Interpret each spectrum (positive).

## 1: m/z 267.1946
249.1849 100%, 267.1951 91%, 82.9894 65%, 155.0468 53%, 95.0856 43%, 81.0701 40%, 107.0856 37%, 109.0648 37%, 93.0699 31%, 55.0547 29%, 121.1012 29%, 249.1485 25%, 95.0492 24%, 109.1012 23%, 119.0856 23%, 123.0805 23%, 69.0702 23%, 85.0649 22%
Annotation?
Peaks explained: 249.1849 C16H25O2+, 107.0856 C8H11+, 95.0856 C7H11+, 81.0701 C6H9+. C16H27O3+; most likely C16H26O3 as [M+H]+. No structure assigned. Estimated probability 0.84. It comes off at 3.4 min.

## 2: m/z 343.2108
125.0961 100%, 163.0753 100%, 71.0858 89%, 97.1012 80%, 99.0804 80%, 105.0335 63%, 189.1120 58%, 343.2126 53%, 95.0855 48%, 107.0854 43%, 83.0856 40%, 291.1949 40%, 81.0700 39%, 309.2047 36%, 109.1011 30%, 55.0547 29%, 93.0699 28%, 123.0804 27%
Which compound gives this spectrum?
Best ion formula, uncertain: C18H31O6+. This scan alone may not settle the call. Estimated probability 0.82. It comes off at 3.5 min.

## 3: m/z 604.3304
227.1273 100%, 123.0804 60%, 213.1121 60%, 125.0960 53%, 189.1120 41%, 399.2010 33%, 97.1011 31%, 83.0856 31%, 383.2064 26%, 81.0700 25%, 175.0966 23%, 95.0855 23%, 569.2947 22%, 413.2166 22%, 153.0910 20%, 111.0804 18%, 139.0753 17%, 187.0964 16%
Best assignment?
C29H50NO12+; most likely C29H46O12 as [M+NH4]+. No structure assigned. This scan alone may not settle the call. Estimated probability 0.82. It comes off at 3.5 min.

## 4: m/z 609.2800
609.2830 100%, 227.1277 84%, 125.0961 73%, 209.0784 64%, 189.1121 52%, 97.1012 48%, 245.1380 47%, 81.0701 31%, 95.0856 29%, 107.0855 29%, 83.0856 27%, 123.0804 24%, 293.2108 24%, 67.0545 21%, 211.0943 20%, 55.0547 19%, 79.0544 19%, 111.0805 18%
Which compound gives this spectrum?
Fragments with one fitting formula: 97.1012 C7H13+, 95.0856 C7H11+, 81.0701 C6H9+. It comes off at 3.5 min.

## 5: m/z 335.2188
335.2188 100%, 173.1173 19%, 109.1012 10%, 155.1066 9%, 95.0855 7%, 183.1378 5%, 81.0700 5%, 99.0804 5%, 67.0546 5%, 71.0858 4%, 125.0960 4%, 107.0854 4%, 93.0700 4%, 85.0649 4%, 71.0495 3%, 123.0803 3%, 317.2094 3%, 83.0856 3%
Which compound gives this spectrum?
Candidate ion formulas, none certain: C15H31N2O6+, score 0.74; C18H32NaO4+, score 0.10. Top candidate: [M+H]+ of C15H30N2O6. Precursor loses H2O to 317.2094. Fragments with one fitting formula: 109.1012 C8H13+, 95.0855 C7H11+, 81.0700 C6H9+. It comes off at 3.5 min.

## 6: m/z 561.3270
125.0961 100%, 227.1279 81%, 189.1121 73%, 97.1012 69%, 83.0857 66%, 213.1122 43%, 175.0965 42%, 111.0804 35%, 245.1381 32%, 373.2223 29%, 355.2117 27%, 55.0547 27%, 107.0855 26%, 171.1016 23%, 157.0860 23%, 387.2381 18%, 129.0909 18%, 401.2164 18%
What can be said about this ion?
Peaks explained: 227.1279 C12H19O4+, 189.1121 C9H17O4+, 97.1012 C7H13+. Best ion formula, uncertain: C28H49O11+. It comes off at 3.5 min.

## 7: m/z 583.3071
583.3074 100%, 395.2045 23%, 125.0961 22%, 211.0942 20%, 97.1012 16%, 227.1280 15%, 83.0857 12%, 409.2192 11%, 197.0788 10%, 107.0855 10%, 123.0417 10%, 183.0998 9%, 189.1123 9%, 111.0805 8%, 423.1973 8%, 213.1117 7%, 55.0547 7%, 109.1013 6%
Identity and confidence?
Best ion formula, uncertain: C28H48NaO11+. Estimated probability 0.57. It comes off at 3.5 min.

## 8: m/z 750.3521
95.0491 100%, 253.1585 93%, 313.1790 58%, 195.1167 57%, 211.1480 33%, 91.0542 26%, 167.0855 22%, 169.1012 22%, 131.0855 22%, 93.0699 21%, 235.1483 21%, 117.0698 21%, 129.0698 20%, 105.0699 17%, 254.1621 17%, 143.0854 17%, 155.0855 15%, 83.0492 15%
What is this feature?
C34H56NO17+; most likely C34H52O17 as [M+NH4]+. No structure assigned. Estimated probability 0.75. It comes off at 3.5 min.

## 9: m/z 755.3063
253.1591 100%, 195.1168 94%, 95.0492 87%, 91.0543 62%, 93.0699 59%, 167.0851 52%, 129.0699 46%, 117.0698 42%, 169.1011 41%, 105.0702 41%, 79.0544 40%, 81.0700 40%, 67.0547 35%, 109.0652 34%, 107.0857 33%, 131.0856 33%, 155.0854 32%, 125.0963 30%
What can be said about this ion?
Best ion formula, uncertain: C34H52NaO17+. Another ion of the same compound would help confirm this. Estimated probability 0.71. It comes off at 3.5 min.

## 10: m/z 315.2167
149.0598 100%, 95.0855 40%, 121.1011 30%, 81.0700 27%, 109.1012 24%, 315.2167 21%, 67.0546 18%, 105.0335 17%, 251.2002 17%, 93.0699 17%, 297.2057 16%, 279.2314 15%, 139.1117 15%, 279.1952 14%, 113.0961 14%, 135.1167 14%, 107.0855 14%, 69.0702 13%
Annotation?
C17H31O5+; most likely C17H30O5 as [M+H]+. No structure assigned. Estimated probability 0.82. It comes off at 3.5 min.

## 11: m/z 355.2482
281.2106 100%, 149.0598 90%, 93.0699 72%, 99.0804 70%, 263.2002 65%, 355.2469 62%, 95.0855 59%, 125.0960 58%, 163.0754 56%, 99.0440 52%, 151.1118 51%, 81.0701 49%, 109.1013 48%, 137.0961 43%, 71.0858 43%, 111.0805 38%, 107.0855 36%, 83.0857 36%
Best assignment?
Best ion formula, uncertain: C20H35O5+. Estimated probability 0.79. It comes off at 3.5 min.

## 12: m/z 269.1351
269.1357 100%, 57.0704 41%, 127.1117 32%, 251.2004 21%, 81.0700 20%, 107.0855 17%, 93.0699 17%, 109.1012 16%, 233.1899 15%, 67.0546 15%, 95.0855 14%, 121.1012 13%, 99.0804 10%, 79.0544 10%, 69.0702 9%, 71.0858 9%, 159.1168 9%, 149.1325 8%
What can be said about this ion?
Best ion formula, uncertain: C12H22NaO5+. Estimated probability 0.59. It comes off at 3.5 min.

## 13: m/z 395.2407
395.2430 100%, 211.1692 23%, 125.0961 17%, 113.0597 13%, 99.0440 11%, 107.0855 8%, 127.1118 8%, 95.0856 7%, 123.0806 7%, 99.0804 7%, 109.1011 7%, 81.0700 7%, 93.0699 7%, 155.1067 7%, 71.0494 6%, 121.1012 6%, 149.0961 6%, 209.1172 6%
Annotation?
Best ion formula, uncertain: C20H36NaO6+. Another ion of the same compound would help confirm this. Estimated probability 0.61. It comes off at 3.5 min.

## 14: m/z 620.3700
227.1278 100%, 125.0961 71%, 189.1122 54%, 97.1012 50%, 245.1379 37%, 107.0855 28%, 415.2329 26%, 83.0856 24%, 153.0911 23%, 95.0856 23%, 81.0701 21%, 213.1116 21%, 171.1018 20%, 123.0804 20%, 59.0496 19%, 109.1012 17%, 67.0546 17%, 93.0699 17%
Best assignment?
Fragments with one fitting formula: 107.0855 C8H11+, 97.1012 C7H13+, 83.0856 C6H11+. It comes off at 3.5 min.

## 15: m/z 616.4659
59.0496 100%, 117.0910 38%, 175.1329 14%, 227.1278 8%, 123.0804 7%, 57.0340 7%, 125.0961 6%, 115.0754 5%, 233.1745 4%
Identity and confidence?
Likely PPG (10), CC(O)COC(C)COC(C)COC(C)COC(C)COC(C)COC(C)COC(C)COC(C)COC(C)CO (C30H62O11, [M+NH4]+). Estimated probability 0.78. It comes off at 3.5 min.
Possible structures for C30H62O11 [M+NH4]+ (probability): PPG (10), CC(O)COC(C)COC(C)COC(C)COC(C)COC(C)COC(C)COC(C)COC(C)COC(C)CO (0.78); CC(O)COC(C)COC(C)COC(C)COC(C)COCC(C)OCC(C)OCC(C)OCC(C)OCC(C)O (0.06); none of these (0.16)

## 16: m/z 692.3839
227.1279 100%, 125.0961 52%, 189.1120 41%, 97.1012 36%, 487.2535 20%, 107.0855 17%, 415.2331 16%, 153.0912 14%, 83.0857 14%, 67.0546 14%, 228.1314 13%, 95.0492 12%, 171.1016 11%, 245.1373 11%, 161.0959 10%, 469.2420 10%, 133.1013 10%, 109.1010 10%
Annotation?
Candidate ion formulas, none certain: C33H58NO14+, score 0.23. Fragments with one fitting formula: 107.0855 C8H11+, 97.1012 C7H13+, 83.0857 C6H11+. It comes off at 3.5 min.

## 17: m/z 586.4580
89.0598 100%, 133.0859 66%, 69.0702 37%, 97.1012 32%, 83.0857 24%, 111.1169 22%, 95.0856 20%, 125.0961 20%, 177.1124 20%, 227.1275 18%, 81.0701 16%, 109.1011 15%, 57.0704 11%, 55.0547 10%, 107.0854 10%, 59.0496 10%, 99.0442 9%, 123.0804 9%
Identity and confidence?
Fragments with one fitting formula: 97.1012 C7H13+, 89.0598 C4H9O2+, 69.0702 C5H9+. It comes off at 3.5 min.

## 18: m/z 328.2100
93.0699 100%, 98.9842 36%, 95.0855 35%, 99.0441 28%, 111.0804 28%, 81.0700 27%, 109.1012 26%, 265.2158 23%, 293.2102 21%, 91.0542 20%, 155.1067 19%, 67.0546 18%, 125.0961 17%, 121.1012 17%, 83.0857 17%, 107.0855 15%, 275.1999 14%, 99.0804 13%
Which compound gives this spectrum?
Main product ions: 111.0804 C7H11O+, 99.0441 C5H7O2+, 95.0855 C7H11+, 93.0699 C7H9+. C17H30NO5+; most likely C17H26O5 as [M+NH4]+. No structure assigned. Estimated probability 0.87. It comes off at 3.5 min.

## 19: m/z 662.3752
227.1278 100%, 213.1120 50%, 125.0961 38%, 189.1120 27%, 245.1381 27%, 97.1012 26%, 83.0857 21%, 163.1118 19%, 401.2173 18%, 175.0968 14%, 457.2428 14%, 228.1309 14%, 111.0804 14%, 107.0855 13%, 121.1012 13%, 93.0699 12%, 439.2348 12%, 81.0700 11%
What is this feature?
Best ion formula, uncertain: C32H56NO13+. Estimated probability 0.78. It comes off at 3.5 min.

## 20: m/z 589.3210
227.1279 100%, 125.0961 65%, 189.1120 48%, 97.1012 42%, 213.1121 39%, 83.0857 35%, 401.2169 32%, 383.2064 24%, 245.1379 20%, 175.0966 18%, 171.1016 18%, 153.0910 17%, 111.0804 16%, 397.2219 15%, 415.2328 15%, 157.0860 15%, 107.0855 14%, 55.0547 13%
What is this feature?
Peaks explained: 227.1279 C12H19O4+, 189.1120 C9H17O4+. Best ion formula, uncertain: C29H49O12+. It comes off at 3.5 min.

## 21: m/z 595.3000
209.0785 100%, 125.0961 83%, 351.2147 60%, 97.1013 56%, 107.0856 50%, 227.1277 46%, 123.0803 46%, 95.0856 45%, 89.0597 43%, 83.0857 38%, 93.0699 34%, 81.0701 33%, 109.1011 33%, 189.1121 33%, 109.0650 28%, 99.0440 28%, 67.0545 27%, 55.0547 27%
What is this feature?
Fragments with one fitting formula: 107.0856 C8H11+, 97.1013 C7H13+, 95.0856 C7H11+. It comes off at 3.5 min.

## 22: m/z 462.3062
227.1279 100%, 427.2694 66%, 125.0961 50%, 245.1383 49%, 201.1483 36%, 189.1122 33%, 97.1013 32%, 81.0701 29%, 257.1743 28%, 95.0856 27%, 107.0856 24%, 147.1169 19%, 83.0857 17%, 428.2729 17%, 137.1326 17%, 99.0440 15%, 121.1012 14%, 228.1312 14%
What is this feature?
Fragment formulas: 427.2694 C23H39O7+, 245.1383 C12H21O5+, 227.1279 C12H19O4+, 201.1483 C11H21O3+, 189.1122 C9H17O4+, 97.1013 C7H13+. C23H44NO8+; most likely C23H40O8 as [M+NH4]+. No structure assigned. Estimated probability 0.76. It comes off at 3.5 min.

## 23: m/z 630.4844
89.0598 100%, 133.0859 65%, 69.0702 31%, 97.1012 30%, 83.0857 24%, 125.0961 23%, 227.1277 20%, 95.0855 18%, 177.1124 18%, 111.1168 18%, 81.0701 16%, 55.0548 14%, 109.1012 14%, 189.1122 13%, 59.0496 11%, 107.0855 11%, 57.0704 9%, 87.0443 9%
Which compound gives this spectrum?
Fragments with one fitting formula: 97.1012 C7H13+, 89.0598 C4H9O2+, 69.0702 C5H9+. It comes off at 3.5 min.

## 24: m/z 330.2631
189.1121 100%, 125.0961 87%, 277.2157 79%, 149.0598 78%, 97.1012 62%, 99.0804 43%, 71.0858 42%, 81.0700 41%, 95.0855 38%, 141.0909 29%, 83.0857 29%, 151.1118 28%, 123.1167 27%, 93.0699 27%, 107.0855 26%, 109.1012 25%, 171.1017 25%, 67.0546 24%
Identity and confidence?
C18H36NO4+; most likely C18H32O4 as [M+NH4]+. No structure assigned. This scan alone may not settle the call. Estimated probability 0.91. It comes off at 3.5 min.

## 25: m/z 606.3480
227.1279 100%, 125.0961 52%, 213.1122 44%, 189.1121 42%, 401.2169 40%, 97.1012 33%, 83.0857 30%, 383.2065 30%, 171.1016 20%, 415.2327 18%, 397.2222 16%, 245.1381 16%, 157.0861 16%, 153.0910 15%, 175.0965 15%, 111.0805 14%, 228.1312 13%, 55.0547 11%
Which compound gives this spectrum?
Peaks explained: 227.1279 C12H19O4+, 213.1122 C11H17O4+. Best ion formula, uncertain: C29H52NO12+. It comes off at 3.5 min.

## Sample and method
Organism or sample type: Homo sapiens
MS platform: Q Exactive
This injection: time: day 6; material: arm skin swab; method: C18 reverse phase, positive ESI, Q Exactive; extract: ethanol-water (9:1)
Accession: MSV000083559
